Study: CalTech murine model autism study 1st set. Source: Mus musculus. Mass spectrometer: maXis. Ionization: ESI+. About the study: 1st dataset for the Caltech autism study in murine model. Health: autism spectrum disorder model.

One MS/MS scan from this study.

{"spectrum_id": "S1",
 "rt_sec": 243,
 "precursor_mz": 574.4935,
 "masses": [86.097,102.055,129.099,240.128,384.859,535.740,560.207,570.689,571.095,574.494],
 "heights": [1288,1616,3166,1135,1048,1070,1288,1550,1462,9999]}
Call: Unassigned.
